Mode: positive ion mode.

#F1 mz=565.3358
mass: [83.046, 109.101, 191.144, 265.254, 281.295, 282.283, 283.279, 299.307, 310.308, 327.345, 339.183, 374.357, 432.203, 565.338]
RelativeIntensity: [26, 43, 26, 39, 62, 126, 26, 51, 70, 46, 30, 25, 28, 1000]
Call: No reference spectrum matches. No formula scored well. Low-mass fragments fit 109.101 C8H13+. Elutes at 582 s.

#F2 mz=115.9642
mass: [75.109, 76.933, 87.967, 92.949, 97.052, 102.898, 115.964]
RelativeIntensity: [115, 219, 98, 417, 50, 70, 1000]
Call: Reads as inorganic or metal-containing ion. Estimated probability 0.65. Elutes at 572 s.

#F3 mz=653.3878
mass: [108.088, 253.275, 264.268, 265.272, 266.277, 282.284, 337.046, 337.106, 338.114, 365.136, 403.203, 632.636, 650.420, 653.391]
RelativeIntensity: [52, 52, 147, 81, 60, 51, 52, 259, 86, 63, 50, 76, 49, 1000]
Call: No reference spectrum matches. No formula scored well. Elutes at 584 s.

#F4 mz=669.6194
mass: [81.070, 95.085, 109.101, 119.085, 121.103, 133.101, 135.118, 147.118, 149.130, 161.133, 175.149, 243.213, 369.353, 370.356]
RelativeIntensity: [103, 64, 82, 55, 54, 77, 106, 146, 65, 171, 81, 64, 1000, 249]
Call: [M+H]+ of C45H80O3; a weak lead is CCCCCCC(O)CCCCCCCCCCC(=O)OC1CCC2(C)C(=CCC3C2CCC2(C)C(C(C)CCCC(C)C)CCC32)C1 or something close to it. Likely class: Steroids and steroid derivatives. Estimated probability 0.52. Elutes at 585 s.
Ranked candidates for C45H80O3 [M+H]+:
  CCCCCCC(O)CCCCCCCCCCC(=O)OC1CCC2(C)C(=CCC3C2CCC2(C)C(C(C)CCCC(C)C)CCC32)C1 0.08
  CC(C)CCCC(C)C1CCC2C3CC=C4CC(OC(=O)CCCCCCCCCCCCCCCCCO)CCC4(C)C3CCC12C 0.08
  something else 0.84

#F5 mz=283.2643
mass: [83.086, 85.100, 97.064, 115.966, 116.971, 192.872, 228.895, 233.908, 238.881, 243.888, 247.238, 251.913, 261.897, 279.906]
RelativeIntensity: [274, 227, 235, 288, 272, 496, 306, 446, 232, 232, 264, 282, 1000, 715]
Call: Tentative composition C18H35O2+. Much of the strong signal is not assigned to this ion. Elutes at 576 s.

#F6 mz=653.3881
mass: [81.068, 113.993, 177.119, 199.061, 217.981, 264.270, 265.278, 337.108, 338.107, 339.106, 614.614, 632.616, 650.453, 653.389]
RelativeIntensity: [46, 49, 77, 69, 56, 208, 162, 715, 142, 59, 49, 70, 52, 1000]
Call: Tentative composition C35H57O11+. A better scan would help confirm this. Estimated probability 0.65. Elutes at 582 s.

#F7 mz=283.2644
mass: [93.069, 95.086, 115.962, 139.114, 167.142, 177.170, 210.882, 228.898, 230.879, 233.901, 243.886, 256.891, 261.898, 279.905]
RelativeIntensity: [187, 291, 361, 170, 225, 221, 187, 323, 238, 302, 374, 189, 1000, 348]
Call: Tentative composition C18H35O2+. A better scan would help confirm this. Much of the strong signal is not assigned to this ion. Elutes at 569 s.

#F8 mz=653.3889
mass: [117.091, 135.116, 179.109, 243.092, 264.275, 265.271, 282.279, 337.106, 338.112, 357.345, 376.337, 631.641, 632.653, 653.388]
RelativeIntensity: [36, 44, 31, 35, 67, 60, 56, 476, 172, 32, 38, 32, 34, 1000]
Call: Tentative composition C35H57O11+. A better scan would help confirm this. Elutes at 582 s.

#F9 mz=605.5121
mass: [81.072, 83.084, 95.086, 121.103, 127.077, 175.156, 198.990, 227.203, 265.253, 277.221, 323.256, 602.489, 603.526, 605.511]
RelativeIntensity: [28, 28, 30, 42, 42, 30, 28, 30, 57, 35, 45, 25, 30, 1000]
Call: Composition C36H70NaO5+; not identified further. This ion alone may not settle the call. Elutes at 569 s.

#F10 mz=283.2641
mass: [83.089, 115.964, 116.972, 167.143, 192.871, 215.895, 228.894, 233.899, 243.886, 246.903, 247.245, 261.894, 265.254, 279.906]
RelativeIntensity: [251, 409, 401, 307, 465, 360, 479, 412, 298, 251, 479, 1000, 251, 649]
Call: Tentative composition C18H35O2+. Much of the strong signal is not assigned to this ion. Elutes at 574 s.

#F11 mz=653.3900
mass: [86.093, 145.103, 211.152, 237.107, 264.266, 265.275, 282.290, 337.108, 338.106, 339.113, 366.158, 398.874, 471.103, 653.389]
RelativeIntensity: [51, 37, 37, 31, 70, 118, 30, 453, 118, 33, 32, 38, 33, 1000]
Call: Tentative composition C35H57O11+. A better scan would help confirm this. Estimated probability 0.77. Elutes at 572 s.

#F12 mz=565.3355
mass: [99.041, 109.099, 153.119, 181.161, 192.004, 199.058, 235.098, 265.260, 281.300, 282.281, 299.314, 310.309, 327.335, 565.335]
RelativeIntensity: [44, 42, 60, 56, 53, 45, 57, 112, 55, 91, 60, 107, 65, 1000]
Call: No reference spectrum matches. No formula scored well. Elutes at 570 s.

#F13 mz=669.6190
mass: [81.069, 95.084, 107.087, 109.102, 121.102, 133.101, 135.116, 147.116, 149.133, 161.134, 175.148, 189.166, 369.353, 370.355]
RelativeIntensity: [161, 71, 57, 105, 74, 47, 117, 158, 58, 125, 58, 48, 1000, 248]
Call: [M+H]+ of C45H80O3; a weak lead is CCCCCCC(O)CCCCCCCCCCC(=O)OC1CCC2(C)C(=CCC3C2CCC2(C)C(C(C)CCCC(C)C)CCC32)C1 or something close to it. Likely class: Steroids and steroid derivatives. Estimated probability 0.51. Elutes at 586 s.
Ranked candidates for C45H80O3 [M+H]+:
  CCCCCCC(O)CCCCCCCCCCC(=O)OC1CCC2(C)C(=CCC3C2CCC2(C)C(C(C)CCCC(C)C)CCC32)C1 0.08
  CC(C)CCCC(C)C1CCC2C3CC=C4CC(OC(=O)CCCCCCCCCCCCCCCCCO)CCC4(C)C3CCC12C 0.08
  something else 0.84

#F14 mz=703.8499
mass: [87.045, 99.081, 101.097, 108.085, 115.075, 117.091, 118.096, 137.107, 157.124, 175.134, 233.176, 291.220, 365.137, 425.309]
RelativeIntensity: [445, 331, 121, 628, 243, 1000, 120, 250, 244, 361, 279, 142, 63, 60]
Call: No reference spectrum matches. No formula scored well. Low-mass fragments fit 117.091 C6H13O2+, 101.097 C6H13O+, 99.081 C6H11O+. Elutes at 573 s.

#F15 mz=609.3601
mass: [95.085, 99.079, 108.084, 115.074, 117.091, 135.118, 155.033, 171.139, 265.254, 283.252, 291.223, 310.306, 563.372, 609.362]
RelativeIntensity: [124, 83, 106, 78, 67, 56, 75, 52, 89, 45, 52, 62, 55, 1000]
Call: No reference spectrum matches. No formula scored well. Low-mass fragments fit 117.091 C6H13O2+, 95.085 C7H11+. Elutes at 574 s.

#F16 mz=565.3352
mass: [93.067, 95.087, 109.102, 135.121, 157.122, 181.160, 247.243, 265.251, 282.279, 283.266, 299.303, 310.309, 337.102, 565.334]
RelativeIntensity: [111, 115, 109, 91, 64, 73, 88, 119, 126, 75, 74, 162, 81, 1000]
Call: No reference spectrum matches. No formula scored well. Low-mass fragments fit 157.122 C9H17O2+. Elutes at 569 s.

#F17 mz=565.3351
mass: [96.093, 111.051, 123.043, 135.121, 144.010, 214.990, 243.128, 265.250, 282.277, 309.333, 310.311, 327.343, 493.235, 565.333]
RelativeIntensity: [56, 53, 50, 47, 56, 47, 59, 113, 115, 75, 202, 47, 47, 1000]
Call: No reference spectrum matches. No formula scored well. Elutes at 583 s.

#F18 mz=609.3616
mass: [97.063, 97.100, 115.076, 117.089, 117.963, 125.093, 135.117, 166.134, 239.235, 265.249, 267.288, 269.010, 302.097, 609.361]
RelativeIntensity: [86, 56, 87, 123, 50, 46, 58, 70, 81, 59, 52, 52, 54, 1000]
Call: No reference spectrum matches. No formula scored well. Low-mass fragments fit 166.134 C9H16N3+, 135.117 C10H15+. Elutes at 581 s.

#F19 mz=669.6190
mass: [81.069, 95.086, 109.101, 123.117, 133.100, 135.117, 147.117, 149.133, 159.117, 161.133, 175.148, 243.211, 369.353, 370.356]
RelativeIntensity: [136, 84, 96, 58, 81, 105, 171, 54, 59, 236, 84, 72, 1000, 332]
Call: [M+H]+ of C45H80O3; a weak lead is CCCCCCC(O)CCCCCCCCCCC(=O)OC1CCC2(C)C(=CCC3C2CCC2(C)C(C(C)CCCC(C)C)CCC32)C1 or something close to it. Likely class: Steroids and steroid derivatives. Estimated probability 0.52. Elutes at 584 s.
Ranked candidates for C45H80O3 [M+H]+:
  CCCCCCC(O)CCCCCCCCCCC(=O)OC1CCC2(C)C(=CCC3C2CCC2(C)C(C(C)CCCC(C)C)CCC32)C1 0.08
  CC(C)CCCC(C)C1CCC2C3CC=C4CC(OC(=O)CCCCCCCCCCCCCCCCCO)CCC4(C)C3CCC12C 0.08
  something else 0.84

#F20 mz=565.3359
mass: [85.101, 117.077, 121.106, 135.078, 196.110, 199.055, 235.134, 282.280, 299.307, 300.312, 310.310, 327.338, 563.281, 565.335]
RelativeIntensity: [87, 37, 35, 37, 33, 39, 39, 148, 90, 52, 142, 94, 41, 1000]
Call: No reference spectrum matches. No formula scored well. Low-mass fragments fit 85.101 C6H13+. Elutes at 580 s.

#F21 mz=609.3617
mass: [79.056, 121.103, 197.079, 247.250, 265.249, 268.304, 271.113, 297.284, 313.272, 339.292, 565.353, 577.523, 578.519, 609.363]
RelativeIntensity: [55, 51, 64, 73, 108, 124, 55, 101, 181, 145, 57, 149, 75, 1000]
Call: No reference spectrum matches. No formula scored well. Elutes at 585 s.

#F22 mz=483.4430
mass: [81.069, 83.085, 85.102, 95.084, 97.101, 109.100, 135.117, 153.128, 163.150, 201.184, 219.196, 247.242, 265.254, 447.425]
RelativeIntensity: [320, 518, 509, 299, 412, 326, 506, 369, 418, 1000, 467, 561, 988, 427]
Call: Tentative composition C30H59O4+. Elutes at 574 s.

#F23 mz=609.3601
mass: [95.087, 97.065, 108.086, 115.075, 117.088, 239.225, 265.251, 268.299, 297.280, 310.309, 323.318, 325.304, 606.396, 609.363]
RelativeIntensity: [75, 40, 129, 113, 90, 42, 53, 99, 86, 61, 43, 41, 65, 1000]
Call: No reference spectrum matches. No formula scored well. Low-mass fragments fit 97.065 C6H9O+. Elutes at 579 s.

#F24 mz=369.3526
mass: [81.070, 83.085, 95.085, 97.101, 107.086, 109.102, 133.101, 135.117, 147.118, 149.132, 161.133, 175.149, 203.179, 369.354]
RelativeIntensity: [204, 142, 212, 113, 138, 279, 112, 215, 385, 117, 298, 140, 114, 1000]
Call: [M+H-H2O]+ of C27H46O; best candidate, uncertain: Cholesterol, CC(C)CCCC(C)C1CCC2C3CC=C4CC(O)CCC4(C)C3CCC12C. Likely class: Steroids and steroid derivatives. Estimated probability 0.60. Elutes at 575 s.
Ranked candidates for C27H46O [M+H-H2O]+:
  Cholesterol, CC(C)CCCC(C)C1CCC2C3CC=C4CC(O)CCC4(C)C3CCC12C 0.60
  something else 0.40

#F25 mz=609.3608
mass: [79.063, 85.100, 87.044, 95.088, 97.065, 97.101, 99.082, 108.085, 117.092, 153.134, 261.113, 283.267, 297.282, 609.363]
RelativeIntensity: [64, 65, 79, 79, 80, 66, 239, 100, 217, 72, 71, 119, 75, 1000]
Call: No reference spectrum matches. No formula scored well. Low-mass fragments fit 97.065 C6H9O+, 87.044 C4H7O2+. Elutes at 573 s.

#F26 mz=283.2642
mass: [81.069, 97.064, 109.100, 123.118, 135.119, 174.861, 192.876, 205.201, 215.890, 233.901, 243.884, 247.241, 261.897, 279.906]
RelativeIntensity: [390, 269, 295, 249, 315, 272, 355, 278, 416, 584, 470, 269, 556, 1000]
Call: Tentative composition C18H35O2+. Much of the strong signal is not assigned to this ion. Elutes at 576 s.

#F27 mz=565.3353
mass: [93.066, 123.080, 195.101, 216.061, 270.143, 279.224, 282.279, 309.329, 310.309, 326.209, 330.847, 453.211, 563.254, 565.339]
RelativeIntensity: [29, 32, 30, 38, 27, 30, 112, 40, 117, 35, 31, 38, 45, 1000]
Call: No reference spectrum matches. No formula scored well. Elutes at 581 s.

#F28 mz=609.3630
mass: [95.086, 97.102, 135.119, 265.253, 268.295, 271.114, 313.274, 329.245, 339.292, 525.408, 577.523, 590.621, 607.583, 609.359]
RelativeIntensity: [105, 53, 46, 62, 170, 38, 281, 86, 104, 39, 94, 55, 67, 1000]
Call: Tentative composition C31H54NaO10+. Elutes at 586 s.

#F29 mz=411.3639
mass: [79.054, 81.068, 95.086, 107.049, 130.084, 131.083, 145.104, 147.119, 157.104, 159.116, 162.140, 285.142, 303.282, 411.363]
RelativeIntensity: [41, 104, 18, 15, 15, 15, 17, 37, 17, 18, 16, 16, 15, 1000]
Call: Composition C29H47O+; not identified further. A better scan would help confirm this. Elutes at 580 s.

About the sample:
Organism: Homo sapiens
Acquired on: maXis
Preparation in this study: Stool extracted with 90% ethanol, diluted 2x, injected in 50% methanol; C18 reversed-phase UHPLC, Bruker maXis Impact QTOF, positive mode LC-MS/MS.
Cesarean delivery: No
Treatment: antibiotic use: <1 month
Clinical group: rotavirus vaccine responder
Extract: 90% ethanol
Material: stool
Study: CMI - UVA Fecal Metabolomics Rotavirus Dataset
